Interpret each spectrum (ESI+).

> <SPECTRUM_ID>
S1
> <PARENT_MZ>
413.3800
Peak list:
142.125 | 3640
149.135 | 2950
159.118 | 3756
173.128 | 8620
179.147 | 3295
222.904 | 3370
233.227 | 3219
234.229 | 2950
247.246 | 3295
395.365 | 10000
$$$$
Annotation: The ion is C29H49O+. A better scan would help confirm this. Eluted at 8.4 min.

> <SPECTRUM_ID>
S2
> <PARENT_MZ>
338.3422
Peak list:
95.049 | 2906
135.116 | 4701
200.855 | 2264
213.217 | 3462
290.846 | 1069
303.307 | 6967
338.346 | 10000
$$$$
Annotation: Best ion formula, uncertain: C22H44NO+. Eluted at 8.4 min.
Fragment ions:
95.049 = C6H7O+
135.116 = C10H15+
303.307 = C22H39+

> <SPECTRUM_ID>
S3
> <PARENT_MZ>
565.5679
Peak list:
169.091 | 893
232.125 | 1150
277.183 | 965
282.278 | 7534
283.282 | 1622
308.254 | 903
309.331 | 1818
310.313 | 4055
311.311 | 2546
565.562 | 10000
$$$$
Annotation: The ion is C36H73N2O2+. A better scan would help confirm this. Eluted at 8.5 min.

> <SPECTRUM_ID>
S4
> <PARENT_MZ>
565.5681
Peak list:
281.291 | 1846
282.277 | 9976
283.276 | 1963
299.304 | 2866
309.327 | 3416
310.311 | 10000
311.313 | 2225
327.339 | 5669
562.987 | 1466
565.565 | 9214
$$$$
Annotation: Likely N-[2-(hexadecanoylamino)ethyl]octadecanamide, CCCCCCCCCCCCCCCCCC(=O)NCCNC(=O)CCCCCCCCCCCCCCC or a close isomer (C36H72N2O2, [M+H]+). Eluted at 8.5 min.
Ranked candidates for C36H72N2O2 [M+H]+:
0.71 N-[2-(hexadecanoylamino)ethyl]octadecanamide, CCCCCCCCCCCCCCCCCC(=O)NCCNC(=O)CCCCCCCCCCCCCCC
0.29 none of these
Fragment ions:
282.277 = C18H36NO+
283.276 = C17H35N2O+
299.304 = C18H39N2O+
309.327 = C20H41N2+
310.311 = C20H40NO+
327.339 = C20H43N2O+
565.565 = C36H73N2O2+ (precursor)

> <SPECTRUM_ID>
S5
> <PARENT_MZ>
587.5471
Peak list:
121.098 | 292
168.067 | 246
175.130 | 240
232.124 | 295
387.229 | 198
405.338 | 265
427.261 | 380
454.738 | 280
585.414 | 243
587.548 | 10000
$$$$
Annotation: Best ion formula, uncertain: C36H72N2NaO2+. This ion alone may not settle the call. Eluted at 8.6 min.

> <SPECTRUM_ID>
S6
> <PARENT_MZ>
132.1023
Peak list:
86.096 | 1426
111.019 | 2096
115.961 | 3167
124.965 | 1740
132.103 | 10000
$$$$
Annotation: Ion C6H14NO2+, likely [M+H]+ of C6H13NO2; structure open. Eluted at 8.7 min.

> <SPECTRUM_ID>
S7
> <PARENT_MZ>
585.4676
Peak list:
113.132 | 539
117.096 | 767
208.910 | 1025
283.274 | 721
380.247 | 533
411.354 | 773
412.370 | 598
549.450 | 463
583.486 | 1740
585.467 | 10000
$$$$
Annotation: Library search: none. No confident formula. Precursor loses 2 H2O to 549.450. By mass alone: 113.132 C8H17+. Eluted at 9.0 min.

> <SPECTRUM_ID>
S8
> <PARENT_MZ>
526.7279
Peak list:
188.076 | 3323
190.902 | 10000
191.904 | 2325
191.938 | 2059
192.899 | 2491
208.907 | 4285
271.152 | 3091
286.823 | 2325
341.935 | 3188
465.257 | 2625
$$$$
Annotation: Likely inorganic or metal-containing ion. A better scan would help confirm this. Eluted at 9.1 min.

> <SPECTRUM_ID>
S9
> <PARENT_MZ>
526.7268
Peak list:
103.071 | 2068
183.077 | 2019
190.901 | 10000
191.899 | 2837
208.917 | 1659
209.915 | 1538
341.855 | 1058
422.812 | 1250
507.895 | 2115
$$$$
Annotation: Likely inorganic or metal-containing ion. A better scan would help confirm this. Eluted at 9.1 min.

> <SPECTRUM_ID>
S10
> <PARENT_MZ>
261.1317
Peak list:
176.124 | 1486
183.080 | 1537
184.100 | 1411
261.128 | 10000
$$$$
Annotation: The ion is C10H22NaO6+. This ion alone may not settle the call. Eluted at 9.1 min.

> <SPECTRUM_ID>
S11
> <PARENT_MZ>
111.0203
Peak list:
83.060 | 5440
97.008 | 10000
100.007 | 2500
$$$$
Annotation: Best ion formula, uncertain: C2H8O3P+. Eluted at 9.2 min.

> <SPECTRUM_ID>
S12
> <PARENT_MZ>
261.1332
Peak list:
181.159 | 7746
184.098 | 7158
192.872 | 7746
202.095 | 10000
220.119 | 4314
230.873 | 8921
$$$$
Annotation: Best ion formula, uncertain: C10H22NaO6+. This ion alone may not settle the call. Eluted at 9.2 min.

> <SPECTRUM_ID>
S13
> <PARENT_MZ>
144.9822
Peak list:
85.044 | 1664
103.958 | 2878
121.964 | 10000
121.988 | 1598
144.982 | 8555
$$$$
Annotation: The ion is C5H2N2NaS+. A better scan would help confirm this. Some main peaks are unassigned, so the spectrum may be mixed. Eluted at 9.3 min.

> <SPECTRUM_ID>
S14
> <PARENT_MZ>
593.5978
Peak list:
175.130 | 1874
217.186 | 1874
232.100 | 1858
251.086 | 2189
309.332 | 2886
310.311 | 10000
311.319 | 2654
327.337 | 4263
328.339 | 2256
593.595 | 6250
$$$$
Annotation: Best ion formula, uncertain: C38H77N2O2+. Eluted at 9.4 min.

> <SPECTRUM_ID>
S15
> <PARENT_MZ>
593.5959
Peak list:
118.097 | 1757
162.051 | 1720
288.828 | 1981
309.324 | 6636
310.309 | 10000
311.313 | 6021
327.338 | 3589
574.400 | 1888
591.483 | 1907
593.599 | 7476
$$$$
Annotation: Best ion formula, uncertain: C38H77N2O2+. Eluted at 9.5 min.

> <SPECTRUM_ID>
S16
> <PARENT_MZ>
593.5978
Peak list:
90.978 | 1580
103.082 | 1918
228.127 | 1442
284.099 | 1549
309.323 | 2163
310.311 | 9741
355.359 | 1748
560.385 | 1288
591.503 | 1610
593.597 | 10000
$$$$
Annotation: Best ion formula, uncertain: C38H77N2O2+. Eluted at 9.5 min.

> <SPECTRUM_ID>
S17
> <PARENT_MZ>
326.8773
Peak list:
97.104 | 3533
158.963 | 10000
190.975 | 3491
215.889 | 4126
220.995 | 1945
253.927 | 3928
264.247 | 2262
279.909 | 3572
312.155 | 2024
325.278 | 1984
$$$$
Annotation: Likely inorganic or metal-containing ion. A better scan would help confirm this. Eluted at 9.5 min.

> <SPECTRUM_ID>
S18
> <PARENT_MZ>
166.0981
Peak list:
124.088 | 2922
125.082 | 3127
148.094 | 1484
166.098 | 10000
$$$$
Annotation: Ion C8H12N3O+, likely [M+H]+ of C8H11N3O; structure open. A better scan would help confirm this. Eluted at 9.5 min.
Ranked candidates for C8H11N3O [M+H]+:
0.31 N-(4,6-dimethylpyrimidin-2-yl)acetamide, CC(=O)Nc1nc(C)cc(C)n1
0.04 N-(2,4-diaminophenyl)acetamide, CC(=O)Nc1ccc(N)cc1N
0.65 none of these
Fragment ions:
124.088 = C6H10N3+
166.098 = C8H12N3O+ (precursor)

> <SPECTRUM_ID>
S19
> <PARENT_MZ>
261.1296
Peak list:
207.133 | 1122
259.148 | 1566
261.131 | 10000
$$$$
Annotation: Best ion formula, uncertain: C10H22NaO6+. This ion alone may not settle the call. Eluted at 9.6 min.

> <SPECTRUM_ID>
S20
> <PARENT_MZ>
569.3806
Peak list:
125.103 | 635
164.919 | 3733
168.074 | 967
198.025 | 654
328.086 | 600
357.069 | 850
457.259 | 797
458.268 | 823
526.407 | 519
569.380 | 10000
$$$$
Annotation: Best ion formula, uncertain: C33H54NaO6+. This ion alone may not settle the call. Eluted at 9.7 min.

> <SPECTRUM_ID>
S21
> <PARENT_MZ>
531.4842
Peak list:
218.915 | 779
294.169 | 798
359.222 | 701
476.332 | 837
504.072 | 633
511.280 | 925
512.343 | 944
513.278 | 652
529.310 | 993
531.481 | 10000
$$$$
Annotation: The ion is C32H64N2NaO2+. This ion alone may not settle the call. Eluted at 9.7 min.

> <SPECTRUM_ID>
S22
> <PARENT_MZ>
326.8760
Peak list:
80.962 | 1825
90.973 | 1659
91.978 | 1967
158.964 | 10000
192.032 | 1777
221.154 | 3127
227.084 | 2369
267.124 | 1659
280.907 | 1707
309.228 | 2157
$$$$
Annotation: Likely inorganic or metal-containing ion. A better scan would help confirm this. Eluted at 9.8 min.

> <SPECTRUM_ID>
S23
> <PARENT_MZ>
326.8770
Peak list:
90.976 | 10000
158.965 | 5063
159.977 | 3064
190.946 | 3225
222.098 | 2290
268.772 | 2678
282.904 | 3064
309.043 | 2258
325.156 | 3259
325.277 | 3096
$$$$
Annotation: Reads as salt cluster ion (C2H4O4Cl2F3Na3K+). A better scan would help confirm this. Eluted at 9.9 min.

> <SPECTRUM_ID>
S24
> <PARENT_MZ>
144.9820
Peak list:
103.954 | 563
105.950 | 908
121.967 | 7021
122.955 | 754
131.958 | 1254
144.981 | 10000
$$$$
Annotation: Best ion formula, uncertain: C2H7ClO3P+. Eluted at 9.9 min.

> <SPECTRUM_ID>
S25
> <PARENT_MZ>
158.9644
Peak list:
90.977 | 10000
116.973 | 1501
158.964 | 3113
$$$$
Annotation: Reads as salt cluster ion (C2H2O4Na3+). A better scan would help confirm this. Eluted at 9.9 min.

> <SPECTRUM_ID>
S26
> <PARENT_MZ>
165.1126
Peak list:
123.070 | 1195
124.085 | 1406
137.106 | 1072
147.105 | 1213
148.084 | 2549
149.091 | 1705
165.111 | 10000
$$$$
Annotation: Best ion formula, uncertain: C8H13N4+. A better scan would help confirm this. Eluted at 9.9 min.

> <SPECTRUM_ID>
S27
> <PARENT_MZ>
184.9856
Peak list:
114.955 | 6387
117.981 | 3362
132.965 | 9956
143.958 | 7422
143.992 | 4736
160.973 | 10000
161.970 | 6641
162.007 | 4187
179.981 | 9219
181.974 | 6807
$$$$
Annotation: Likely inorganic or metal-containing ion. A better scan would help confirm this. Eluted at 10.0 min.

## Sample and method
Source: Homo sapiens
Acquired on: maXis
Preparation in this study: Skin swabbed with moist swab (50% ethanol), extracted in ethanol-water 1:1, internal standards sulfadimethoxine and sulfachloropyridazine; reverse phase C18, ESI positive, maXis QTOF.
This injection: method: C18 reverse phase, ESI positive, maXis; clinical group: healthy; material: facial skin swab; extract: ethanol-water 1:1
Project: Shiseido skin samples
Repository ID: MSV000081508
